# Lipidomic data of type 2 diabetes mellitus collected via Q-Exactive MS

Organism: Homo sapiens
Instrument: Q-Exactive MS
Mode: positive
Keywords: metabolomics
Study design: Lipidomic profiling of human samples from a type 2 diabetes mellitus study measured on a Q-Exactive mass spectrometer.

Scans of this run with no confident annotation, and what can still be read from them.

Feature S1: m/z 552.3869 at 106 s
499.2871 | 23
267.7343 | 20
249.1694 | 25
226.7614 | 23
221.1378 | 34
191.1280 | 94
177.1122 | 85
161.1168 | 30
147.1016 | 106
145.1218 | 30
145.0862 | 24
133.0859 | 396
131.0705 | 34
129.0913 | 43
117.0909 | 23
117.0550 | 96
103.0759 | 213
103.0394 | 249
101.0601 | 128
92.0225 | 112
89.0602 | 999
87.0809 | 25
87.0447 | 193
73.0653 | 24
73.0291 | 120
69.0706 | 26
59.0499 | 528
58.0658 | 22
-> Low-mass fragments fit 147.1016 C7H15O3+, 133.0859 C6H13O3+, 117.0550 C5H9O3+, 103.0759 C5H11O2+, 103.0394 C4H7O3+, 101.0601 C5H9O2+, 89.0602 C4H9O2+, 87.0447 C4H7O2+, 73.0291 C3H5O2+. Commonly read as 133.0859 (polyethylene glycol unit), 89.0602 (polyethylene glycol unit), though other structures fit.

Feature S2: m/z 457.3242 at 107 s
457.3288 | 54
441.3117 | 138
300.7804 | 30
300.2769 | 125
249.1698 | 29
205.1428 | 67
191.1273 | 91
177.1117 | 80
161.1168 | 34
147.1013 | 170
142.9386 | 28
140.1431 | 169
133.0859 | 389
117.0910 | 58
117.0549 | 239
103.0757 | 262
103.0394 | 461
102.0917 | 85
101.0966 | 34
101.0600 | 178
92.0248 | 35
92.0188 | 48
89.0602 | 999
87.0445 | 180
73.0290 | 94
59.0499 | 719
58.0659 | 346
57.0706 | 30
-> Low-mass fragments fit 133.0859 C6H13O3+, 117.0910 C6H13O2+, 117.0549 C5H9O3+, 103.0757 C5H11O2+, 103.0394 C4H7O3+, 102.0917 C5H12NO+, 101.0600 C5H9O2+, 89.0602 C4H9O2+, 87.0445 C4H7O2+, 73.0290 C3H5O2+. Commonly read as 133.0859 (polyethylene glycol unit), 89.0602 (polyethylene glycol unit), though other structures fit.

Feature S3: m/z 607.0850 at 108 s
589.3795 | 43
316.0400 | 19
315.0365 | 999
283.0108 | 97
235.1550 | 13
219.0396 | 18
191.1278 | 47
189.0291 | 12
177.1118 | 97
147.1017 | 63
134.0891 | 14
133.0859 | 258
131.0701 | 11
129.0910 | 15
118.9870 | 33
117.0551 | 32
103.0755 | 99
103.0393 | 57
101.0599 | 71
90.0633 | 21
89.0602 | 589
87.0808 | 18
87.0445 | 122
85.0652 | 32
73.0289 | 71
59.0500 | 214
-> Ranked ion formulas (unconfirmed): C16H23N4O21+ (score 0.09, explains 79%). Low-mass fragments fit 147.1017 C7H15O3+, 133.0859 C6H13O3+, 103.0755 C5H11O2+, 103.0393 C4H7O3+, 101.0599 C5H9O2+, 89.0602 C4H9O2+, 87.0445 C4H7O2+, 73.0289 C3H5O2+. Commonly read as 133.0859 (polyethylene glycol unit), 89.0602 (polyethylene glycol unit), though other structures fit.

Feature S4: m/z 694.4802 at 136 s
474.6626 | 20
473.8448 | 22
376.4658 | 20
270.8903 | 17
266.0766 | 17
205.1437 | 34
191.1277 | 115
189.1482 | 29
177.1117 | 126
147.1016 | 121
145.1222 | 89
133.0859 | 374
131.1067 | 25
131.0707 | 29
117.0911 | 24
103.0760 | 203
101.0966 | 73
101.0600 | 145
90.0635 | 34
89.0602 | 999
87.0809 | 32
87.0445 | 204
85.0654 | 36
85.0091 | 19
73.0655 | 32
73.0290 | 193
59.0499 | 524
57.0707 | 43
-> Low-mass fragments fit 147.1016 C7H15O3+, 133.0859 C6H13O3+, 103.0760 C5H11O2+, 101.0966 C6H13O+, 101.0600 C5H9O2+, 89.0602 C4H9O2+, 87.0445 C4H7O2+, 73.0290 C3H5O2+. Commonly read as 133.0859 (polyethylene glycol unit), 89.0602 (polyethylene glycol unit), though other structures fit.

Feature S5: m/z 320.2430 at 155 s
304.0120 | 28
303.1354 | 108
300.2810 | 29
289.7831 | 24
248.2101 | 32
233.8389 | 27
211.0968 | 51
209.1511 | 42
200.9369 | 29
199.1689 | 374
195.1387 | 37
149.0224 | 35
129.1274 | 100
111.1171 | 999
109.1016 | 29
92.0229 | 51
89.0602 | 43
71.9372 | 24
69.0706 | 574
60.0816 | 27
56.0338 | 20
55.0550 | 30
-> Low-mass fragments fit 129.1274 C8H17O+, 111.1171 C8H15+, 69.0706 C5H9+.

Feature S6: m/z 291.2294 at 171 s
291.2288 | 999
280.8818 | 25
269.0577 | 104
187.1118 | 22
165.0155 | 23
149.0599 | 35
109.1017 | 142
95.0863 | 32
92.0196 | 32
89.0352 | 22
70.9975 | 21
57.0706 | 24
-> Ion formula C17H32NaO2+; adduct and structure open. This ion alone may not settle the call.

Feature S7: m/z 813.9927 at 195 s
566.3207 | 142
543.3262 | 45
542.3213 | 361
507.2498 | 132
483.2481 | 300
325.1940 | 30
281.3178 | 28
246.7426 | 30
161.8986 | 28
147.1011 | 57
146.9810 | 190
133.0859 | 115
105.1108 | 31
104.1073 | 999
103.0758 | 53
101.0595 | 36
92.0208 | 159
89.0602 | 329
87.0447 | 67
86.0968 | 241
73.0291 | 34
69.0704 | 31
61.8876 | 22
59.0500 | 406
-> Low-mass fragments fit 133.0859 C6H13O3+, 104.1073 C5H14NO+, 103.0758 C5H11O2+, 89.0602 C4H9O2+, 87.0447 C4H7O2+, 86.0968 C5H12N+. Commonly read as 104.1073 (choline), 89.0602 (polyethylene glycol unit), 86.0968 (leucine or isoleucine immonium), though other structures fit.

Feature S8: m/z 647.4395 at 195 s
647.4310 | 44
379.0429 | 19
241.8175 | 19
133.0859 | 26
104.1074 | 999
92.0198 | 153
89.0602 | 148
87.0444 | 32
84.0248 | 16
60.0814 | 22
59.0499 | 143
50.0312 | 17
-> Low-mass fragments fit 104.1074 C5H14NO+, 89.0602 C4H9O2+. Commonly read as 104.1074 (choline), though other structures fit.
